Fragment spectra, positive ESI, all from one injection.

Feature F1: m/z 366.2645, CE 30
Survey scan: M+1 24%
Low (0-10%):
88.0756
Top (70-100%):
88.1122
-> Best ion formula, uncertain: C21H36NO4+. RT = 7.5 min.
Annotated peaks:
m/z 88.1122 C5H14N+
m/z 88.0756 C4H10NO+

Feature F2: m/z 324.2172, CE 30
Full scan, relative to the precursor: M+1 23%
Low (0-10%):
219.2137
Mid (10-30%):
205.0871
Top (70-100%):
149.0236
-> Ion C18H30NO4+, likely [M+NH4]+ of C18H26O4; structure open. RT = 7.4 min.
Possible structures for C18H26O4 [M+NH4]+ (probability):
0.13 1-O-butyl 2-O-hexyl benzene-1,2-dicarboxylate, CCCCCCOC(=O)c1ccccc1C(=O)OCCCC
0.87 not listed
Annotated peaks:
m/z 149.0236 C8H5O3+

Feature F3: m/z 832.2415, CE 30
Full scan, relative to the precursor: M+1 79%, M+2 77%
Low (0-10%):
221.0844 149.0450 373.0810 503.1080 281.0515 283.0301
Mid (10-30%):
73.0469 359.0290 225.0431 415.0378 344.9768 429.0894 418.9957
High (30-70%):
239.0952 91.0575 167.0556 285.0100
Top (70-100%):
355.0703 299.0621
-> Reads as siloxane background ion. RT = 7.5 min

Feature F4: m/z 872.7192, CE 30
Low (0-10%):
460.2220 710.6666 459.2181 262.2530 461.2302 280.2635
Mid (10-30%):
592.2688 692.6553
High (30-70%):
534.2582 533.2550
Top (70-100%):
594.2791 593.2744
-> Best ion formula, uncertain: C50H98NO10+. This ion alone may not settle the call. Some main peaks are unassigned, so the spectrum may be mixed. The spectrum may be mixed. RT = 7.4 min

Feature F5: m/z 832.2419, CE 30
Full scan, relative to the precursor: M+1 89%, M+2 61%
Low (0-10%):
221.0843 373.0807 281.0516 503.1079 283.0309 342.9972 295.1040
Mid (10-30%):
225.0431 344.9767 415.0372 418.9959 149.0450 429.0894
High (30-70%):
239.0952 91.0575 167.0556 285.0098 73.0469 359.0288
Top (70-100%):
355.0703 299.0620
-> Reads as siloxane background ion. RT = 7.4 min

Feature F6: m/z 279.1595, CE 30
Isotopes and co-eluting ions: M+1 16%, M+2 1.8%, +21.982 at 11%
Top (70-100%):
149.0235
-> Tentatively Dibutyl phthalate, CCCCOC(=O)c1ccccc1C(=O)OCCCC or a related isomer (C16H22O4, [M+H]+). RT = 7.5 min.
Possible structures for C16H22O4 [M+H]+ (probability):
0.48 Dibutyl phthalate, CCCCOC(=O)c1ccccc1C(=O)OCCCC
0.07 Diisobutyl phthalate, CC(C)COC(=O)c1ccccc1C(=O)OCC(C)C
0.05 Octyl hydrogen phthalate, CCCCCCCCOC(=O)c1ccccc1C(=O)O
0.04 MEHP, CCCCC(CC)COC(=O)c1ccccc1C(=O)O
0.36 not listed
Annotated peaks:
m/z 149.0235 C8H5O3+

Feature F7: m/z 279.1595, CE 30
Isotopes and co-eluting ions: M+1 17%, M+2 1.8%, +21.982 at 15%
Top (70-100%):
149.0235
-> Tentatively Dibutyl phthalate, CCCCOC(=O)c1ccccc1C(=O)OCCCC or a related isomer (C16H22O4, [M+H]+). RT = 7.5 min.
Possible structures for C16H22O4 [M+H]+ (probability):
0.48 Dibutyl phthalate, CCCCOC(=O)c1ccccc1C(=O)OCCCC
0.07 Diisobutyl phthalate, CC(C)COC(=O)c1ccccc1C(=O)OCC(C)C
0.05 Octyl hydrogen phthalate, CCCCCCCCOC(=O)c1ccccc1C(=O)O
0.40 not listed
Annotated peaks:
m/z 149.0235 C8H5O3+

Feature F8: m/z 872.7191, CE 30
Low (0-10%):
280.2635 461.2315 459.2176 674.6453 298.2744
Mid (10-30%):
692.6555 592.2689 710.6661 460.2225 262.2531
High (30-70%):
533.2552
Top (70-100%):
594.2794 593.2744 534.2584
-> Best ion formula, uncertain: C50H98NO10+. This ion alone may not settle the call. Some main peaks are unassigned, so the spectrum may be mixed. The spectrum may be mixed. RT = 7.4 min

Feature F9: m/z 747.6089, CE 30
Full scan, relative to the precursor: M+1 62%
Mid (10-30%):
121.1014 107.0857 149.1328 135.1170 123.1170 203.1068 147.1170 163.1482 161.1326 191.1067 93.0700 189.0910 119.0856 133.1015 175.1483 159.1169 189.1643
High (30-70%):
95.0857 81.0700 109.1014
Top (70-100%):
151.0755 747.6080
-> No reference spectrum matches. Formula candidates: C53H79O2+ 0.82. If right, neutral C53H78O2, [M+H]+. If C53H79O2+: peaks explained: 203.1068 C13H15O2+, 191.1067 C12H15O2+, 189.1643 C14H21+, 189.0910 C12H13O2+, 175.1483 C13H19+, 163.1482 C12H19+, 161.1326 C12H17+, 159.1169 C12H15+, 151.0755 C9H11O2+, 149.1328 C11H17+, 147.1170 C11H15+, 135.1170 C10H15+, 133.1015 C10H13+, 123.1170 C9H15+, 121.1014 C9H13+, 119.0856 C9H11+, 109.1014 C8H13+, 107.0857 C8H11+, 95.0857 C7H11+, 93.0700 C7H9+, 81.0700 C6H9+. RT = 7.4 min

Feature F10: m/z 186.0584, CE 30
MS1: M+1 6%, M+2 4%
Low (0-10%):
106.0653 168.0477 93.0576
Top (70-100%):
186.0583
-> Best ion formula, uncertain: C8H12NO2S+. This spectrum alone may not be enough to confirm it. RT = 7.5 min.
Annotated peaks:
m/z 186.0583 C8H12NO2S+ precursor
m/z 168.0477 C8H10NOS+ (loss of H2O)
m/z 106.0653 C7H8N+ (loss of CH4O2S)
m/z 93.0576 C6H7N+•

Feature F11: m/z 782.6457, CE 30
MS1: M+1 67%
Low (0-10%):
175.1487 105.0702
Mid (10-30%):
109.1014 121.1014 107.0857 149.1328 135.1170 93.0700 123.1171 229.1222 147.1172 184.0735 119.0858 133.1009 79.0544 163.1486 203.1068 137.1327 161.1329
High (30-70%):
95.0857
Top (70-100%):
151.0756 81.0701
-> Best ion formula, uncertain: C53H84NO3+. RT = 7.5 min.
Possible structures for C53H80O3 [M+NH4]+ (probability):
0.14 CC(C)=CCCC(C)=CCCC(C)=CCCC(C)=CCCC(C)=CCCC(C)=CCCC(C)=CCCC(C)=CC(O)CC(C)=CCC1=CC(=O)C(C)=C(C)C1=O
0.86 not listed
Annotated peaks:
m/z 229.1222 C15H17O2+
m/z 203.1068 C13H15O2+
m/z 175.1487 C13H19+
m/z 163.1486 C12H19+
m/z 161.1329 C12H17+
m/z 151.0756 C9H11O2+
m/z 149.1328 C11H17+
m/z 147.1172 C11H15+
m/z 137.1327 C10H17+
m/z 135.1170 C10H15+
m/z 133.1009 C10H13+
m/z 123.1171 C9H15+
m/z 121.1014 C9H13+
m/z 119.0858 C9H11+
m/z 109.1014 C8H13+
m/z 107.0857 C8H11+
m/z 105.0702 C8H9+
m/z 95.0857 C7H11+
m/z 93.0700 C7H9+
m/z 81.0701 C6H9+
m/z 79.0544 C6H7+

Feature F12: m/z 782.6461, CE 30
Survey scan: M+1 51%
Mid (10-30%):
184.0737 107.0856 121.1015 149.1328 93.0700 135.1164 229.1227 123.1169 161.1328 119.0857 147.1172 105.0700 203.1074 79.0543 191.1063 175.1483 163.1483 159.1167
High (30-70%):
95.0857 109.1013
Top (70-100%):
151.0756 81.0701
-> Best ion formula, uncertain: C53H84NO3+. RT = 7.4 min.
Possible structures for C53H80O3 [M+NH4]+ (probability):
0.14 CC(C)=CCCC(C)=CCCC(C)=CCCC(C)=CCCC(C)=CCCC(C)=CCCC(C)=CCCC(C)=CC(O)CC(C)=CCC1=CC(=O)C(C)=C(C)C1=O
0.86 not listed
Annotated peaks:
m/z 229.1227 C15H17O2+
m/z 203.1074 C13H15O2+
m/z 191.1063 C12H15O2+
m/z 175.1483 C13H19+
m/z 163.1483 C12H19+
m/z 161.1328 C12H17+
m/z 159.1167 C12H15+
m/z 151.0756 C9H11O2+
m/z 149.1328 C11H17+
m/z 147.1172 C11H15+
m/z 135.1164 C10H15+
m/z 123.1169 C9H15+
m/z 121.1015 C9H13+
m/z 119.0857 C9H11+
m/z 109.1013 C8H13+
m/z 107.0856 C8H11+
m/z 105.0700 C8H9+
m/z 95.0857 C7H11+
m/z 93.0700 C7H9+
m/z 81.0701 C6H9+
m/z 79.0543 C6H7+

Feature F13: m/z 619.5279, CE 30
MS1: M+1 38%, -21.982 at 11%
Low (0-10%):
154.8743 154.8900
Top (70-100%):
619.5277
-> Composition C37H72NaO5+; not identified further. This ion alone may not settle the call. RT = 7.4 min

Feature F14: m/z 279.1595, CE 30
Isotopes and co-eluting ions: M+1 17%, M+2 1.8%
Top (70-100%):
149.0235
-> Tentatively Dibutyl phthalate, CCCCOC(=O)c1ccccc1C(=O)OCCCC or a related isomer (C16H22O4, [M+H]+). RT = 7.4 min.
Possible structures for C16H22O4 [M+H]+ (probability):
0.48 Dibutyl phthalate, CCCCOC(=O)c1ccccc1C(=O)OCCCC
0.07 Diisobutyl phthalate, CC(C)COC(=O)c1ccccc1C(=O)OCC(C)C
0.05 Octyl hydrogen phthalate, CCCCCCCCOC(=O)c1ccccc1C(=O)O
0.03 MEHP, CCCCC(CC)COC(=O)c1ccccc1C(=O)O
0.37 not listed
Annotated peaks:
m/z 149.0235 C8H5O3+

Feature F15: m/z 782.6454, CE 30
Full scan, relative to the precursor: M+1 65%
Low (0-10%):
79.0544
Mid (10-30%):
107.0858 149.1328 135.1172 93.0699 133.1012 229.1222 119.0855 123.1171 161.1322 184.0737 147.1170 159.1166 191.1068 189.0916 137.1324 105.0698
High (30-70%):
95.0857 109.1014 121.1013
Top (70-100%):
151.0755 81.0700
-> Best ion formula, uncertain: C53H84NO3+. RT = 7.4 min.
Possible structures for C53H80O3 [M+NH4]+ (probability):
0.14 CC(C)=CCCC(C)=CCCC(C)=CCCC(C)=CCCC(C)=CCCC(C)=CCCC(C)=CCCC(C)=CC(O)CC(C)=CCC1=CC(=O)C(C)=C(C)C1=O
0.86 not listed
Annotated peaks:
m/z 229.1222 C15H17O2+
m/z 191.1068 C12H15O2+
m/z 189.0916 C12H13O2+
m/z 161.1322 C12H17+
m/z 159.1166 C12H15+
m/z 151.0755 C9H11O2+
m/z 149.1328 C11H17+
m/z 147.1170 C11H15+
m/z 137.1324 C10H17+
m/z 135.1172 C10H15+
m/z 133.1012 C10H13+
m/z 123.1171 C9H15+
m/z 121.1013 C9H13+
m/z 119.0855 C9H11+
m/z 109.1014 C8H13+
m/z 107.0858 C8H11+
m/z 105.0698 C8H9+
m/z 95.0857 C7H11+
m/z 93.0699 C7H9+
m/z 81.0700 C6H9+
m/z 79.0544 C6H7+

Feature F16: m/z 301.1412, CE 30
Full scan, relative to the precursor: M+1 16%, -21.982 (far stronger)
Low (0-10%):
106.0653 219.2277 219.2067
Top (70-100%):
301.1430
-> Best ion formula, uncertain: C16H22NaO4+. This scan alone may not settle the call. RT = 7.4 min

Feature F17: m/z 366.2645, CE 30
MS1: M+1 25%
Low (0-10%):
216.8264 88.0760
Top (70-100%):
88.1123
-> Best ion formula, uncertain: C21H36NO4+. RT = 7.6 min.
Annotated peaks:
m/z 88.1123 C5H14N+
m/z 88.0760 C4H10NO+

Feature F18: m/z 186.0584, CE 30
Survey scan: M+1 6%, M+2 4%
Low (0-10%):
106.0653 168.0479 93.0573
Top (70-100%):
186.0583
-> Best ion formula, uncertain: C8H12NO2S+. This spectrum alone may not be enough to confirm it. RT = 7.4 min.
Annotated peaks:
m/z 186.0583 C8H12NO2S+ precursor
m/z 168.0479 C8H10NOS+ (loss of H2O)
m/z 106.0653 C7H8N+ (loss of CH4O2S)
m/z 93.0573 C6H7N+•

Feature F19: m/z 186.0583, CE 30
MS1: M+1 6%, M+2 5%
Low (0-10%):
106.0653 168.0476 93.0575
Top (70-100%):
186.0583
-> Best ion formula, uncertain: C8H12NO2S+. This spectrum alone may not be enough to confirm it. RT = 7.5 min.
Annotated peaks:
m/z 186.0583 C8H12NO2S+ precursor
m/z 168.0476 C8H10NOS+ (loss of H2O)
m/z 106.0653 C7H8N+ (loss of CH4O2S)
m/z 93.0575 C6H7N+•

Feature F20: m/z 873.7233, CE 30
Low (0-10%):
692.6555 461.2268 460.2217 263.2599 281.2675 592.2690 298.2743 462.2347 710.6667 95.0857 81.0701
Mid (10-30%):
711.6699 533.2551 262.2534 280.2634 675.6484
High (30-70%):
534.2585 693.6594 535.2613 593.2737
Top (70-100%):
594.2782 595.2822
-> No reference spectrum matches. Formula: undetermined. Neutral losses: C6H12O6 to 693.6594. The spectrum may be mixed. RT = 7.4 min

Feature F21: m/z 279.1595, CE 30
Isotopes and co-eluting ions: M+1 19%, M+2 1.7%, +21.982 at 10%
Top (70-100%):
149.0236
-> Tentatively Dibutyl phthalate, CCCCOC(=O)c1ccccc1C(=O)OCCCC or a related isomer (C16H22O4, [M+H]+). RT = 7.4 min.
Possible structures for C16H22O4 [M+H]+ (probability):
0.48 Dibutyl phthalate, CCCCOC(=O)c1ccccc1C(=O)OCCCC
0.08 Diisobutyl phthalate, CC(C)COC(=O)c1ccccc1C(=O)OCC(C)C
0.05 Octyl hydrogen phthalate, CCCCCCCCOC(=O)c1ccccc1C(=O)O
0.04 MEHP, CCCCC(CC)COC(=O)c1ccccc1C(=O)O
0.35 not listed
Annotated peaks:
m/z 149.0236 C8H5O3+

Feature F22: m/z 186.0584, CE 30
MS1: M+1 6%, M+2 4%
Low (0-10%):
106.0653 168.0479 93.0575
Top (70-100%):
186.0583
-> Best ion formula, uncertain: C8H12NO2S+. This spectrum alone may not be enough to confirm it. RT = 7.5 min.
Annotated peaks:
m/z 186.0583 C8H12NO2S+ precursor
m/z 168.0479 C8H10NOS+ (loss of H2O)
m/z 106.0653 C7H8N+ (loss of CH4O2S)
m/z 93.0575 C6H7N+•

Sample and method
Species: Arabidopsis thaliana
Acquired on: Thermo Q Exactive HF hybrid Orbitrap
This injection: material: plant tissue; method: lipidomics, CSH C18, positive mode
Dataset: Arabidopsis Nit1 knockout metabolomics
